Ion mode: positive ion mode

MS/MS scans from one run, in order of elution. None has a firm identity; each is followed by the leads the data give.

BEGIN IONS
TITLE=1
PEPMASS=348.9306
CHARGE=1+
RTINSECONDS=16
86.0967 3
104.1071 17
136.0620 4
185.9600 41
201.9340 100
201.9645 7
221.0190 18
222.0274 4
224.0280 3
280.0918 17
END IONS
Likely inorganic or metal-containing ion. Estimated probability 0.80.

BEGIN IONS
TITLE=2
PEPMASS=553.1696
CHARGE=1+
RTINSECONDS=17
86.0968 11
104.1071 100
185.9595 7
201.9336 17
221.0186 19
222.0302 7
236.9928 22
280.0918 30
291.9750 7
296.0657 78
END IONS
By mass alone: 104.1071 C5H14NO+, 86.0968 C5H12N+.

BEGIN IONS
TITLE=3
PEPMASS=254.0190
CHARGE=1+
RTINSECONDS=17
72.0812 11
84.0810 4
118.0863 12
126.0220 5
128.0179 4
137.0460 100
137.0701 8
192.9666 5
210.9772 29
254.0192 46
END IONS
Ion formula probably C5H14KNO6P+. Another ion of the same compound would help confirm this.

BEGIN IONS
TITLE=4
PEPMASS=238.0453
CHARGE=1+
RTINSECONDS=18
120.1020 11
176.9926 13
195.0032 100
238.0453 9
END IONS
Tentatively glycerol-3-phosphoethanolamine, NCCOP(=O)(O)OCC(O)CO (C5H14NO6P, [M+Na]+). Likely class: Glycerophospholipids. Estimated probability 0.61.
Possible structures for C5H14NO6P [M+Na]+ (probability): 61% glycerol-3-phosphoethanolamine, NCCOP(=O)(O)OCC(O)CO; 39% other
Peak formulas, by exact mass: 120.1020 C5H14NO2+ (NaO4P lost); 176.9926 C3H7NaO5P+ (C2H7NO lost); 195.0032 C3H9NaO6P+ (C2H5N lost); 238.0453 C5H14NNaO6P+ precursor

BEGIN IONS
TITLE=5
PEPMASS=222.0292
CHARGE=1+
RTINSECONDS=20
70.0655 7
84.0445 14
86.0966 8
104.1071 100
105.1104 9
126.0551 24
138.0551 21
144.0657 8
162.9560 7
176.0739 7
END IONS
[M+K]+ of C5H14NO4P, probably Phosphocholine, C[N+](C)(C)CCOP(=O)([O-])O. This scan alone may not settle the call. Estimated probability 0.76.
Possible structures for C5H14NO4P [M+K]+ (probability): 76% Phosphocholine, C[N+](C)(C)CCOP(=O)([O-])O; 24% other
Peak formulas, by exact mass: 70.0655 C4H8N+ (CH6KO4P lost); 84.0445 C4H6NO+ (CH8KO3P lost); 86.0966 C5H12N+ (H2KO4P lost); 104.1071 C5H14NO+ choline; 162.9560 C2H5KO4P+ (C3H9N lost)

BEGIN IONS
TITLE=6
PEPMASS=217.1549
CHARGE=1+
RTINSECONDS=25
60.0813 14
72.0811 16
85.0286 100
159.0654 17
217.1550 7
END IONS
Ion C10H21N2O3+, likely [M+H]+ of C10H20N2O3; structure open. Likely class: Carboxylic acids and derivatives. Estimated probability 0.89.
Possible structures for C10H20N2O3 [M+H]+ (probability): 21% Valylvaline, CC(C)C(N)C(=O)NC(C(=O)O)C(C)C; 3% 2-(2-aminopentanoylamino)-3-methylbutanoic acid, CCCC(N)C(=O)NC(C(=O)O)C(C)C; 76% other
Peak formulas, by exact mass: 60.0813 C3H10N+ (C7H11NO3 lost); 72.0811 C4H10N+ (C6H11NO3 lost); 85.0286 C4H5O2+ (C6H16N2O lost); 217.1550 C10H21N2O3+ precursor

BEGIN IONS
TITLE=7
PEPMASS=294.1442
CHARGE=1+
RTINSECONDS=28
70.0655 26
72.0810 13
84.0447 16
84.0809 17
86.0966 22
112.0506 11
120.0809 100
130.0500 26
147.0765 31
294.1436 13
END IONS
Likely Phe-Gln, NC(=O)CCC(NC(=O)C(N)Cc1ccccc1)C(=O)O or a close isomer (C14H19N3O4, [M+H]+). Likely class: Carboxylic acids and derivatives. This scan alone may not settle the call. Estimated probability 0.81.
Possible structures for C14H19N3O4 [M+H]+ (probability): 81% Phe-Gln, NC(=O)CCC(NC(=O)C(N)Cc1ccccc1)C(=O)O; 19% other
Peak formulas, by exact mass: 70.0655 C4H8N+; 72.0810 C4H10N+; 84.0447 C4H6NO+; 84.0809 C5H10N+; 86.0966 C5H12N+; 112.0506 C4H6N3O+ (C10H14O3 lost); 120.0809 C8H10N+ (C6H10N2O4 lost); 130.0500 C5H8NO3+ (C9H12N2O lost); 147.0765 C5H11N2O3+ (C9H9NO lost); 294.1436 C14H20N3O4+ precursor

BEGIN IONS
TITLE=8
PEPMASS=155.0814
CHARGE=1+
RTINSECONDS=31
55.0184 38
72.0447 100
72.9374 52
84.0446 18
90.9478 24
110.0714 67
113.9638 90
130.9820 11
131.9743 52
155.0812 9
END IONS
Ion formula C7H11N2O2+; adduct and structure open. This scan alone may not settle the call. Much of the strong signal is not assigned to this ion.
